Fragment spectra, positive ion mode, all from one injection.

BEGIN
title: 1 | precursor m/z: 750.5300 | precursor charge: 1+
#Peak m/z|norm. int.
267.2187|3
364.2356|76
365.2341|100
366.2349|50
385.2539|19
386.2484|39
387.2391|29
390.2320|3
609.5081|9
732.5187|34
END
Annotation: Tentative formulas, best first: C46H72NO7+, score 0.32. Neutral losses: H2O to 732.5187. It comes off at 41.2 min.

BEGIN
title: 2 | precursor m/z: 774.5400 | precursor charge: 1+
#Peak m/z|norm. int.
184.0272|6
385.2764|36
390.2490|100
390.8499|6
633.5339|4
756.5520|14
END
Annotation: Best ion formula, uncertain: C45H77NO7P+. It comes off at 41.5 min.

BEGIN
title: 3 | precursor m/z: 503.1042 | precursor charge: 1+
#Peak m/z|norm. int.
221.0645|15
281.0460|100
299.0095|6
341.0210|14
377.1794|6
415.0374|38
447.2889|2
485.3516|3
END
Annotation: Likely siloxane background ion. This scan alone may not settle the call. It comes off at 41.5 min.

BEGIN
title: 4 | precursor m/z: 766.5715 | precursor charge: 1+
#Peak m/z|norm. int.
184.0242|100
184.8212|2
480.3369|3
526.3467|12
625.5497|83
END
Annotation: Best ion formula, uncertain: C44H81NO7P+. This scan alone may not settle the call. It comes off at 41.8 min.

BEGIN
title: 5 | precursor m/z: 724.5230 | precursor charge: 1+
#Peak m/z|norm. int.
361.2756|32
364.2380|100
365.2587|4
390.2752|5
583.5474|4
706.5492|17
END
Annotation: Best ion formula, uncertain: C41H75NO7P+. Likely class: Glycerophospholipids. This scan alone may not settle the call. It comes off at 41.9 min.

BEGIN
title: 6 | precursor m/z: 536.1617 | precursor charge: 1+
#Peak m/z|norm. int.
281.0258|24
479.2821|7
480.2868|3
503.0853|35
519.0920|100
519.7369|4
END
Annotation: Likely siloxane background ion. This scan alone may not settle the call. It comes off at 42.0 min.

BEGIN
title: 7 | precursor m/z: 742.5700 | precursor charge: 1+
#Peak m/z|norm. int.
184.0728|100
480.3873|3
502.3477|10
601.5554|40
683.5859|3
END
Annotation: Peaks explained: 601.5554 C40H73O3+, 184.0728 C5H15NO4P+. Best ion formula, uncertain: C42H81NO7P+. Likely class: Glycerophospholipids. It comes off at 42.3 min.

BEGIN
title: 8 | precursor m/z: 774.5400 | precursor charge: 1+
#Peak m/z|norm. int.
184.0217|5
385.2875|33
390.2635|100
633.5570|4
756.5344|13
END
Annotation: Best ion formula, uncertain: C45H77NO7P+. This scan alone may not settle the call. It comes off at 42.5 min.

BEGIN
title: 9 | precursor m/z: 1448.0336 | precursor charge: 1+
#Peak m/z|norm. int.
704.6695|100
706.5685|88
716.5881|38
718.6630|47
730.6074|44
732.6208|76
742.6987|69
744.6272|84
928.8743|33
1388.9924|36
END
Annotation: Composition C82H149N2O14P2+; not identified further. Another ion of the same compound would help confirm this. Some main peaks are unassigned, so the spectrum may be mixed. It comes off at 42.8 min.

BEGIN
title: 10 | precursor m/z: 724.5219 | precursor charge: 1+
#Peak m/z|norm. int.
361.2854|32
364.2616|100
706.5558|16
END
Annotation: Best ion formula, uncertain: C41H75NO7P+. This scan alone may not settle the call. It comes off at 43.0 min.

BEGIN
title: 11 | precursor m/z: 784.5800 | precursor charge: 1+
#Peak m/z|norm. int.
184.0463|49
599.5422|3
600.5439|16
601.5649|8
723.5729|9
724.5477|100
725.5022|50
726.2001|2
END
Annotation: Best ion formula, uncertain: C44H83NO8P+. This scan alone may not settle the call. It comes off at 43.1 min.

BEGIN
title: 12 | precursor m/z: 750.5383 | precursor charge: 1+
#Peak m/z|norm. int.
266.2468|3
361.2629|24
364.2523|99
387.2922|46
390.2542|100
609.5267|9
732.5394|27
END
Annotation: Probably PE O-38:6, C43H76NO7P, as [M+H]+. This scan alone may not settle the call. It comes off at 43.2 min.

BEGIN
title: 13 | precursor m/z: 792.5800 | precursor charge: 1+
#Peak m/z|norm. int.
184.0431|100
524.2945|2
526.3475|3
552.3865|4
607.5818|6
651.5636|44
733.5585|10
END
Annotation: Best ion formula, uncertain: C46H83NO7P+. This scan alone may not settle the call. It comes off at 43.2 min.

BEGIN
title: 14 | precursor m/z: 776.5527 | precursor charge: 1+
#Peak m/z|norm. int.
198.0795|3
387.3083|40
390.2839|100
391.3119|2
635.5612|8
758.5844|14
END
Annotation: Best ion formula, uncertain: C45H79NO7P+. This scan alone may not settle the call. It comes off at 43.3 min.

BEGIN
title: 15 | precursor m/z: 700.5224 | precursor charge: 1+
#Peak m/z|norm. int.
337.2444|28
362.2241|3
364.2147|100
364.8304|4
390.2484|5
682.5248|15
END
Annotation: Best ion formula, uncertain: C39H75NO7P+. This scan alone may not settle the call. It comes off at 43.6 min.

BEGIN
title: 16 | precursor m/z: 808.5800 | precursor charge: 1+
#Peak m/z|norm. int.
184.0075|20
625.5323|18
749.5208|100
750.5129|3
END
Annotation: Best ion formula, uncertain: C44H84NNaO8P+. This scan alone may not settle the call. Some main peaks are unassigned, so the spectrum may be mixed. It comes off at 43.9 min.

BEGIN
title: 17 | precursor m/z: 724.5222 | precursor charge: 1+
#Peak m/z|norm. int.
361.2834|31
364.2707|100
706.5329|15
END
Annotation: Best ion formula, uncertain: C41H75NO7P+. This scan alone may not settle the call. It comes off at 44.1 min.

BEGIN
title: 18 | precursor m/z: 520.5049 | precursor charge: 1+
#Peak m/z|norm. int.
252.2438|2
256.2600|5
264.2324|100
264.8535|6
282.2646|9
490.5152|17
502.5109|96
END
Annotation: Composition C34H66NO2+; not identified further. This scan alone may not settle the call. It comes off at 44.1 min.

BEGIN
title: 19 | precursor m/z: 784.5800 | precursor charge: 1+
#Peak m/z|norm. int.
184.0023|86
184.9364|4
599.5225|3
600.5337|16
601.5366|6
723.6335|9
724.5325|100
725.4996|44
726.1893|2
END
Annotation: Likely formula C44H82NO8P ([M+H]+, ion C44H83NO8P+). This scan alone may not settle the call. It comes off at 44.2 min.

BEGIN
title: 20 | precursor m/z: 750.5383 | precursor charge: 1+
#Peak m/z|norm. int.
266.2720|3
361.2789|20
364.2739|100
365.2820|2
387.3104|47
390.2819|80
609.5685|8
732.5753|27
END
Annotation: Best ion formula, uncertain: C43H77NO7P+. This scan alone may not settle the call. It comes off at 44.2 min.

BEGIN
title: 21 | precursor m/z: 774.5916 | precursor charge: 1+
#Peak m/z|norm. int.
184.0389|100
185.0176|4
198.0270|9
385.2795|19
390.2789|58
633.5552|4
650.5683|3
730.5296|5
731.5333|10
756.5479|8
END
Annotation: Best ion formula, uncertain: C43H85NO8P+. This scan alone may not settle the call. It comes off at 44.3 min.

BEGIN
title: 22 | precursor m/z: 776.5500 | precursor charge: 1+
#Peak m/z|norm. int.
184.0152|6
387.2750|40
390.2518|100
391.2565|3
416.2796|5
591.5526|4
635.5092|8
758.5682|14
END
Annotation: Assigned ions: 416.2796 C25H38NO4+, 184.0152 C7H7NO3P+. Best ion formula, uncertain: C45H79NO7P+. It comes off at 44.4 min.

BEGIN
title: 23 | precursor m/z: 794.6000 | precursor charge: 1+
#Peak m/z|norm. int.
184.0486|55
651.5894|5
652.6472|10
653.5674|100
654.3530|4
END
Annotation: Best ion formula, uncertain: C46H85NO7P+. This scan alone may not settle the call. It comes off at 44.6 min.

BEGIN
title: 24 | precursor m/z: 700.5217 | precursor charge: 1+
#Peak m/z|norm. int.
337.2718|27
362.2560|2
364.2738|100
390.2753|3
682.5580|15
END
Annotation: Composition C39H75NO7P+; not identified further. Likely class: Glycerophospholipids. This scan alone may not settle the call. It comes off at 44.6 min.

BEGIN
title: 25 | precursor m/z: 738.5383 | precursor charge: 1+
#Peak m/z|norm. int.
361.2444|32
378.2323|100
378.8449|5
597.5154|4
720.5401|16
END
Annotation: Best ion formula, uncertain: C42H77NO7P+. This scan alone may not settle the call. It comes off at 44.6 min.

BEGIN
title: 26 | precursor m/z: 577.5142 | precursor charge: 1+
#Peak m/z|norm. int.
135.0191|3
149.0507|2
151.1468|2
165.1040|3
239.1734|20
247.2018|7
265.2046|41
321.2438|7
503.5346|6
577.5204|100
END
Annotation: Best ion formula, uncertain: C37H69O4+. This scan alone may not settle the call. It comes off at 44.7 min.

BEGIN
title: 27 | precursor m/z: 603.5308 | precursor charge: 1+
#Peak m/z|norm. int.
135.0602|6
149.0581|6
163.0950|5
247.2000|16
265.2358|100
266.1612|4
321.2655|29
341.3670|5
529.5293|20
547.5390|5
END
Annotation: Main product ions: 547.5390 C37H71O2+, 529.5293 C37H69O+, 163.0950 C7H15O4+, 149.0581 C9H9O2+. Best ion formula, uncertain: C39H71O4+. Some main peaks are unassigned, so the spectrum may be mixed. It comes off at 44.7 min.

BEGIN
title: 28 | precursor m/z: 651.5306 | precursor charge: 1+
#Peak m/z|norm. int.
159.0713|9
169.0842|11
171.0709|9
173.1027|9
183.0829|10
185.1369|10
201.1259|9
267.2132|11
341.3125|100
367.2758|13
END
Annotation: Best ion formula, uncertain: C43H71O4+. This scan alone may not settle the call. Some main peaks are unassigned, so the spectrum may be mixed. It comes off at 44.7 min.

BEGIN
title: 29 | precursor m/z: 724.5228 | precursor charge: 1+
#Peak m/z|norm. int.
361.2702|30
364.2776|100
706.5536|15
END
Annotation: Best ion formula, uncertain: C41H75NO7P+. It comes off at 45.2 min.

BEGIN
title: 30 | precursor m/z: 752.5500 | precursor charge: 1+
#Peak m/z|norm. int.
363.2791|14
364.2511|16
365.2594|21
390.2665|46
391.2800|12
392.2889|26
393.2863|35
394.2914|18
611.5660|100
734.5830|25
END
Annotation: Tentative formulas, best first: C43H79NO7P+, score 0.11. It comes off at 45.2 min.

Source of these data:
Organism or sample type: Homo sapiens
Mass spectrometer: LTQ Orbitrap Velos
Preparation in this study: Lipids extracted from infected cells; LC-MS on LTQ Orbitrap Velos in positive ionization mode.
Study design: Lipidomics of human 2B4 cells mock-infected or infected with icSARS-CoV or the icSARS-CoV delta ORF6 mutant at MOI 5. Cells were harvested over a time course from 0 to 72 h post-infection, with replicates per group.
Time: 36 h post-infection
Method: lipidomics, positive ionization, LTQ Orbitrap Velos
Strain: 2B4
Dose: MOI 5
Treatment: mock infection
Material: cells
Project: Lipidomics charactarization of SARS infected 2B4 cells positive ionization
